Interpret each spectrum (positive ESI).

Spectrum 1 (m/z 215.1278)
133.1010: 100 = C10H13+ (loss of CH6O4) / 215.1277: 56 = C11H19O4+ (precursor) / 151.1116: 51 = C10H15O+ (loss of CH2O2 + H2O) / 109.1009: 36 = C8H13+ (loss of C3H6O4) / 91.0540: 34 = C7H7+ (loss of C4H12O4) / 105.0696: 25 = C8H9+ (loss of C3H10O4) / 161.0959: 24 = C11H13O+ (loss of 3 H2O) / 67.0540: 21 = C5H7+ (loss of C6H12O4) / 107.0853: 21 = C8H11+ (loss of C3H8O4) / 187.1116: 14
Interpretation: A weak lead: FA 11:2;O2, C11H18O4, [M+H]+. Confidence 0.58. RT 346 s.

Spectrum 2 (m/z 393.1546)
393.1550: 100 = C20H25O8+ (precursor) / 375.1443: 47 / 315.1224: 39 = C18H19O5+ (loss of C2H6O3) / 347.1491: 36 = C19H23O6+ (loss of CH2O2) / 287.1276: 30 = C17H19O4+ (loss of C3H6O4) / 329.1383: 27 = C19H21O5+ (loss of CH2O2 + H2O) / 255.1015: 27 = C16H15O3+ (loss of C4H10O5) / 297.1121: 27 = C18H17O4+ (loss of C2H8O4) / 333.1333: 27 = C18H21O6+ (loss of C2H4O2) / 269.1171: 26 = C17H17O3+ (loss of C3H8O5)
Interpretation: Likely formula C20H24O8 ([M+H]+, ion C20H25O8+). Confidence 0.91. RT 336 s.

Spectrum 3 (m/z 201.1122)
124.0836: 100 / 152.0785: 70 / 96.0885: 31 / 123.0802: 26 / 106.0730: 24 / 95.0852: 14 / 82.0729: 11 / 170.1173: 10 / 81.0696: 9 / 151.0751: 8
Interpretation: Composition C10H17O4+; not identified further. This scan alone may not settle the call. Much of the strong signal is not assigned to this ion. RT 344 s.

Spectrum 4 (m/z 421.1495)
421.1480: 100 = C21H25O9+ (precursor) / 403.1752: 31 / 343.1177: 22 = C19H19O6+ (loss of C2H6O3) / 389.1241: 21 / 343.1540: 20 = C20H23O5+ (loss of CH2O4) / 403.1392: 19 / 361.1281: 19 = C19H21O7+ (loss of C2H4O2) / 255.1013: 19 = C16H15O3+ (loss of C5H10O6) / 315.1226: 18 = C18H19O5+ (loss of C3H6O4) / 325.1432: 18 = C20H21O4+ (loss of CH4O5)
Interpretation: Composition C21H25O9+; not identified further. Confidence 1.00. RT 368 s.

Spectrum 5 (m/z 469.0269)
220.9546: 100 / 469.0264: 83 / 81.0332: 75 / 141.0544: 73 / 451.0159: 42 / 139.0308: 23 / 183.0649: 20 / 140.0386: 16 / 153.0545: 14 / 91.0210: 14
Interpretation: Losses from the precursor: H2O to 451.0159. By mass alone: 153.0545 C8H9O3+, 141.0544 C7H9O3+, 81.0332 C5H5O+. Formula: undetermined. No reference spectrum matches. RT 334 s.

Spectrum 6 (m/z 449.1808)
449.1807: 100 = C23H29O9+ (precursor) / 431.1709: 29 / 371.1492: 22 = C21H23O6+ (loss of C2H6O3) / 417.1567: 21 / 399.1440: 17 = C22H23O7+ (loss of CH6O2) / 431.2073: 16 / 389.1609: 16 / 403.1758: 15 / 343.1540: 14 = C20H23O5+ (loss of C3H6O4) / 353.1384: 14 = C21H21O5+ (loss of C2H8O4)
Interpretation: Composition C23H29O9+; not identified further. Confidence 0.99. RT 368 s.

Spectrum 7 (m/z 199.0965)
139.0751: 100 = C8H11O2+ (loss of C2H4O2) / 167.0700: 64 = C9H11O3+ (loss of CH4O) / 125.0595: 17 = C7H9O2+ (loss of C3H6O2) / 97.0645: 15 = C6H9O+ (loss of C4H6O3) / 143.0853: 10 / 171.0802: 9 / 128.0618: 9 / 156.0931: 9 / 171.1165: 8 / 93.0696: 8 = C7H9+ (loss of C3H6O4)
Interpretation: Likely formula C10H14O4 ([M+H]+, ion C10H15O4+). Confidence 0.90. RT 364 s.

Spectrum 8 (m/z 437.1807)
437.1813: 100 = C22H29O9+ (precursor) / 419.1705: 52 / 359.1490: 38 = C20H23O6+ (loss of C2H6O3) / 405.1594: 36 / 387.1436: 36 = C21H23O7+ (loss of CH6O2) / 299.1274: 35 = C18H19O4+ (loss of C4H10O5) / 341.1382: 31 = C20H21O5+ (loss of C2H8O4) / 271.0963: 31 = C16H15O4+ (loss of C6H14O5) / 401.1597: 29 = C22H25O7+ (loss of 2 H2O) / 285.1120: 29 = C17H17O4+ (loss of C5H12O5)
Interpretation: Likely formula C22H28O9 ([M+H]+, ion C22H29O9+). Confidence 0.89. RT 340 s.

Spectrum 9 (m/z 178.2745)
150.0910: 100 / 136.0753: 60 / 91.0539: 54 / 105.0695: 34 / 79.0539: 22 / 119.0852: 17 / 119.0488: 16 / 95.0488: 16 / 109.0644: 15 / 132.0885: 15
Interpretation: Formula: undetermined. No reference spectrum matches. RT 341 s.

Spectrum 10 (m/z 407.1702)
407.1694: 100 = C21H27O8+ (precursor) / 329.1382: 41 = C19H21O5+ (loss of C2H6O3) / 389.1601: 32 / 375.1442: 31 / 347.1489: 29 = C19H23O6+ (loss of C2H4O2) / 301.1432: 27 = C18H21O4+ (loss of C3H6O4) / 255.1014: 26 = C16H15O3+ (loss of C5H12O5) / 287.1276: 24 = C17H19O4+ (loss of C4H8O4) / 357.1336: 23 / 269.1171: 23 = C17H17O3+ (loss of C4H10O5)
Interpretation: Likely formula C21H26O8 ([M+H]+, ion C21H27O8+). Confidence 0.85. RT 384 s.

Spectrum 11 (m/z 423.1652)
423.1644: 100 = C21H27O9+ (precursor) / 345.1332: 46 = C19H21O6+ (loss of C2H6O3) / 391.1392: 45 / 363.1438: 42 = C19H23O7+ (loss of C2H4O2) / 285.1118: 35 = C17H17O4+ (loss of C4H10O5) / 373.1280: 34 = C20H21O7+ (loss of CH6O2) / 405.1549: 32 / 317.1381: 29 = C18H21O5+ (loss of C3H6O4) / 313.1068: 28 = C18H17O5+ (loss of C3H10O4) / 327.1223: 28 = C19H19O5+ (loss of C2H8O4)
Interpretation: Likely formula C21H26O9 ([M+H]+, ion C21H27O9+). Confidence 0.85. RT 375 s.

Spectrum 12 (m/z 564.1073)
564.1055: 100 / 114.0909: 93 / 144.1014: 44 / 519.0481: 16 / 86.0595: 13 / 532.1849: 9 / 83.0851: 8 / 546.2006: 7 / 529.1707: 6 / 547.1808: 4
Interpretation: Losses from the precursor: C2H7N to 519.0481. By mass alone: 144.1014 C7H14NO2+, 114.0909 C6H12NO+, 86.0595 C4H8NO+, 83.0851 C6H11+. Candidate ion formulas, none certain: C16H27N3O17P+ (score 0.09, explains 60%). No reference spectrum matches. RT 332 s.

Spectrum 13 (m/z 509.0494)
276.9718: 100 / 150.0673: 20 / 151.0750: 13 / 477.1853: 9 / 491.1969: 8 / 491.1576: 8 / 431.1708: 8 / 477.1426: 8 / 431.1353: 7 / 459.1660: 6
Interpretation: By mass alone: 151.0750 C9H11O2+. Formula: undetermined. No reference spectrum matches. RT 357 s.

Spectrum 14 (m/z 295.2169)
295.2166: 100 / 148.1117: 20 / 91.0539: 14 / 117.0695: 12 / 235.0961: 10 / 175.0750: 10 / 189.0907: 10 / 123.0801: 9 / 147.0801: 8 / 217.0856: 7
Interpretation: Tentative composition C20H27N2+. This spectrum alone may not be enough to confirm it. RT 353 s.

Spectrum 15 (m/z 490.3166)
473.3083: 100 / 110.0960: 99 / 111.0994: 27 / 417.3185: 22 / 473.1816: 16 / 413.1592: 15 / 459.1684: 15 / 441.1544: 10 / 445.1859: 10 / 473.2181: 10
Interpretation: Composition C28H44NO6+; not identified further. This scan alone may not settle the call. Much of the strong signal is not assigned to this ion. RT 364 s.

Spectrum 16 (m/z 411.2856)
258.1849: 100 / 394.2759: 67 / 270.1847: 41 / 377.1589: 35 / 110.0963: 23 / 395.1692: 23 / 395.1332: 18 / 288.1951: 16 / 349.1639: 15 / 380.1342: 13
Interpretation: By mass alone: 110.0963 C7H12N+. Formula: undetermined. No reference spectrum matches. RT 347 s.

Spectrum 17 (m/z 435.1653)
435.1641: 100 = C22H27O9+ (precursor) / 417.1909: 28 / 357.1331: 24 = C20H21O6+ (loss of C2H6O3) / 417.1540: 24 = C22H25O8+ (loss of H2O) / 375.1442: 24 / 297.1117: 23 = C18H17O4+ (loss of C4H10O5) / 403.1390: 22 = C21H23O8+ (loss of CH4O) / 315.1222: 21 = C18H19O5+ (loss of C4H8O4) / 385.1278: 19 = C21H21O7+ (loss of CH6O2) / 329.1380: 19 = C19H21O5+ (loss of C3H6O4)
Interpretation: Likely formula C22H26O9 ([M+H]+, ion C22H27O9+). Confidence 0.83. RT 384 s.

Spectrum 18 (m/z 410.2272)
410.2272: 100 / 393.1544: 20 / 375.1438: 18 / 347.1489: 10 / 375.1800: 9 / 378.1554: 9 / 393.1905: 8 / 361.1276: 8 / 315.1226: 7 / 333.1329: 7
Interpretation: Formula: undetermined. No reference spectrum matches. RT 365 s.

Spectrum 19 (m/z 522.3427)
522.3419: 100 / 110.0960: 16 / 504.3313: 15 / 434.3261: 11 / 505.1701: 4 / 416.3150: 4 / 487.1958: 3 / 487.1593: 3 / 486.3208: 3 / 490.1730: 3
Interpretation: Losses from the precursor: H2O to 504.3313, 2 H2O to 486.3208. Candidate ion formulas, none certain: C29H48NO7+ (score 0.85, explains 41%). If right, neutral C29H47NO7, [M+H]+. If C29H48NO7+: assigned ions: 504.3313 C29H46NO6+, 486.3208 C29H44NO5+, 434.3261 C26H44NO4+, 416.3150 C26H42NO3+, 110.0960 C7H12N+. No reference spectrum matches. RT 360 s.

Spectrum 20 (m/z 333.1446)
301.1182: 100 = C16H17N2O4+ (loss of CH4O) / 227.1064: 24 = C15H15O2+ (loss of C2H6N2O3) / 273.1118: 24 = C16H17O4+ (loss of CH4N2O) / 287.1277: 23 / 315.1589: 22 / 213.0909: 21 = C14H13O2+ (loss of C3H8N2O3) / 255.1015: 20 = C16H15O3+ (loss of CH6N2O2) / 273.1483: 19 / 245.1170: 16 = C15H17O3+ (loss of C2H4N2O2) / 199.1116: 15 = C14H15O+ (loss of C3H6N2O4)
Interpretation: Tentative composition C17H21N2O5+. This spectrum alone may not be enough to confirm it. Confidence 0.70. RT 365 s.

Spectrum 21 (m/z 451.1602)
451.1591: 100 = C22H27O10+ (precursor) / 433.1497: 25 / 433.1875: 22 / 355.1537: 21 = C21H23O5+ (loss of CH4O5) / 373.1284: 21 = C20H21O7+ (loss of C2H6O3) / 419.1383: 21 / 327.1224: 19 = C19H19O5+ (loss of C3H8O5) / 391.1398: 18 / 285.1119: 17 = C17H17O4+ (loss of C5H10O6) / 341.1378: 17 = C20H21O5+ (loss of C2H6O5)
Interpretation: Composition C22H27O10+; not identified further. Confidence 1.00. RT 344 s.

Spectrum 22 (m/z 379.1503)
379.1497: 100 = C18H23N2O7+ (precursor) / 291.1337: 40 = C15H19N2O4+ (loss of C3H4O3) / 351.1549: 20 = C17H23N2O6+ (loss of CO) / 259.1077: 12 = C14H15N2O3+ (loss of C4H8O4) / 273.1233: 8 = C15H17N2O3+ (loss of C3H6O4) / 319.1289: 7 = C16H19N2O5+ (loss of C2H4O2) / 305.1131: 6 = C15H17N2O5+ (loss of C3H6O2) / 217.0971: 6 = C12H13N2O2+ (loss of C6H10O5) / 241.0970: 6 = C14H13N2O2+ (loss of C4H10O5) / 245.0921: 6 = C13H13N2O3+ (loss of C5H10O4)
Interpretation: Tentative composition C18H23N2O7+. Confidence 0.89. RT 336 s.

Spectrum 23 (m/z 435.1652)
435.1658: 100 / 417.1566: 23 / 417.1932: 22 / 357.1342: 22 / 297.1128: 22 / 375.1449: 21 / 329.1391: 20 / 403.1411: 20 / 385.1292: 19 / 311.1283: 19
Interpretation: Likely formula C22H26O9 ([M+H]+, ion C22H27O9+). RT 352 s.

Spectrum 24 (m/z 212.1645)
212.1643: 100 = C12H22NO2+ (precursor) / 166.1588: 83 = C11H20N+ (loss of CH2O2) / 69.0696: 83 = C5H9+ (loss of C7H13NO2) / 83.0852: 78 = C6H11+ (loss of C6H11NO2) / 149.1322: 77 = C11H17+ (loss of CH5NO2) / 81.0696: 64 = C6H9+ (loss of C6H13NO2) / 55.0541: 56 = C4H7+ (loss of C8H15NO2) / 93.0696: 51 = C7H9+ (loss of C5H13NO2) / 107.0853: 47 = C8H11+ (loss of C4H11NO2) / 67.0540: 43 = C5H7+ (loss of C7H15NO2)
Interpretation: Tentative composition C12H22NO2+. This spectrum alone may not be enough to confirm it. Confidence 0.84. RT 374 s.

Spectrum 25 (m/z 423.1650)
423.1649: 100 = C21H27O9+ (precursor) / 345.1333: 40 = C19H21O6+ (loss of C2H6O3) / 405.1556: 39 / 327.1224: 34 = C19H19O5+ (loss of C2H8O4) / 299.1278: 31 = C18H19O4+ (loss of C3H8O5) / 391.1410: 30 / 303.1228: 29 = C17H19O5+ (loss of C4H8O4) / 285.1121: 29 = C17H17O4+ (loss of C4H10O5) / 373.1285: 29 = C20H21O7+ (loss of CH6O2) / 313.1068: 27 = C18H17O5+ (loss of C3H10O4)
Interpretation: Likely formula C21H26O9 ([M+H]+, ion C21H27O9+). Confidence 0.86. RT 349 s.

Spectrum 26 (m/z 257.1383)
179.1064: 100 = C11H15O2+ (loss of C2H6O3) / 161.0959: 53 = C11H13O+ (loss of C2H8O4) / 207.1014: 44 = C12H15O3+ (loss of CH6O2) / 169.1010: 30 / 197.0959: 29 / 111.0438: 26 = C6H7O2+ (loss of C7H14O3) / 189.0908: 26 = C12H13O2+ (loss of CH8O3) / 119.0853: 24 = C9H11+ (loss of C4H10O5) / 211.1115: 21 / 133.1010: 20 = C10H13+ (loss of C3H8O5)
Interpretation: Likely formula C13H20O5 ([M+H]+, ion C13H21O5+). Confidence 0.76. RT 358 s.

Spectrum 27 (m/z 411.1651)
333.1329: 100 = C18H21O6+ (loss of C2H6O3) / 411.1632: 99 = C20H27O9+ (precursor) / 393.1550: 87 / 379.1393: 80 / 273.1119: 78 = C16H17O4+ (loss of C4H10O5) / 259.0961: 77 = C15H15O4+ (loss of C5H12O5) / 241.0856: 76 / 301.1067: 75 = C17H17O5+ (loss of C3H10O4) / 291.1225: 75 = C16H19O5+ (loss of C4H8O4) / 315.1217: 72 = C18H19O5+ (loss of C2H8O4)
Interpretation: Likely formula C20H26O9 ([M+H]+, ion C20H27O9+). Confidence 0.85. RT 365 s.

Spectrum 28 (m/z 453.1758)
453.1747: 100 = C22H29O10+ (precursor) / 375.1438: 64 = C20H23O7+ (loss of C2H6O3) / 435.1668: 58 / 357.1329: 56 = C20H21O6+ (loss of C2H8O4) / 315.1224: 55 = C18H19O5+ (loss of C4H10O5) / 421.1507: 52 / 403.1383: 51 = C21H23O8+ (loss of CH6O2) / 329.1382: 46 = C19H21O5+ (loss of C3H8O5) / 343.1177: 43 = C19H19O6+ (loss of C3H10O4) / 287.1275: 40 = C17H19O4+ (loss of C5H10O6)
Interpretation: Likely formula C22H28O10 ([M+H]+, ion C22H29O10+). Confidence 0.83. RT 367 s.

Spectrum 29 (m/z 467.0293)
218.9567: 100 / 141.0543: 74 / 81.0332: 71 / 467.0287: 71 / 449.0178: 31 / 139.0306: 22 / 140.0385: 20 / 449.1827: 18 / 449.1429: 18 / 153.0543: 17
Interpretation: Losses from the precursor: H2O to 449.0178. By mass alone: 153.0543 C8H9O3+, 141.0543 C7H9O3+, 81.0332 C5H5O+. Formula: undetermined. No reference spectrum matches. RT 334 s.

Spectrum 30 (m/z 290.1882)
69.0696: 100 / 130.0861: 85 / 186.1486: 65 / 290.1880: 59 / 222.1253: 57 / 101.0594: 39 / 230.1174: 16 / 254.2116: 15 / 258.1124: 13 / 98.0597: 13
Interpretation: Losses from the precursor: HCl to 254.2116, C5H8 to 222.1253. By mass alone: 130.0861 C6H12NO2+, 101.0594 C5H9O2+, 98.0597 C5H8NO+, 69.0696 C5H9+. Candidate ion formulas, none certain: C14H29NO3P+ (score 0.28, explains 73%). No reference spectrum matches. RT 331 s.

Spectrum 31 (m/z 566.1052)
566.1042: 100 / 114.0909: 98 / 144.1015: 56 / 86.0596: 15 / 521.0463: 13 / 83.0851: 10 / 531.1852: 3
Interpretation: Losses from the precursor: C2H7N to 521.0463. By mass alone: 144.1015 C7H14NO2+, 114.0909 C6H12NO+, 86.0596 C4H8NO+, 83.0851 C6H11+. Formula: undetermined. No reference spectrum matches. RT 331 s.

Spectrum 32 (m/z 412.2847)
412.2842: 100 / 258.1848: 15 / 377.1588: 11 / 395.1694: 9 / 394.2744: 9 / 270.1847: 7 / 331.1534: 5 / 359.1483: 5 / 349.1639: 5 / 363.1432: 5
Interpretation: Tentative composition C26H38NO3+. RT 348 s.

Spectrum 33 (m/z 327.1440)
267.1015: 100 / 267.1379: 92 / 189.0908: 91 = C12H13O2+ (loss of C4H10O5) / 217.0856: 90 = C13H13O3+ (loss of C3H10O4) / 295.1172: 88 = C15H19O6+ (loss of CH4O) / 249.1119: 86 = C14H17O4+ (loss of C2H6O3) / 235.0962: 79 = C13H15O4+ (loss of C3H8O3) / 212.1756: 78 / 239.1062: 78 / 267.1223: 68 = C14H19O5+ (loss of C2H4O2)
Interpretation: Likely formula C16H22O7 ([M+H]+, ion C16H23O7+). Confidence 0.86. RT 366 s.

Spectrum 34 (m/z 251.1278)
191.0336: 100 / 251.1275: 85 = C14H19O4+ (precursor) / 237.0392: 77 / 191.1064: 66 = C12H15O2+ (loss of C2H4O2) / 191.0701: 62 = C11H11O3+ (loss of C3H8O) / 177.0908: 54 = C11H13O2+ (loss of C3H6O2) / 219.1014: 50 = C13H15O3+ (loss of CH4O) / 163.0751: 47 = C10H11O2+ (loss of C4H8O2) / 149.0959: 43 = C10H13O+ (loss of C4H6O3) / 135.0438: 40 = C8H7O2+ (loss of C6H12O2)
Interpretation: Composition C14H19O4+; not identified further. Confidence 1.00. RT 355 s.

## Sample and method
Instrument: Orbitrap Fusion Lumos
Run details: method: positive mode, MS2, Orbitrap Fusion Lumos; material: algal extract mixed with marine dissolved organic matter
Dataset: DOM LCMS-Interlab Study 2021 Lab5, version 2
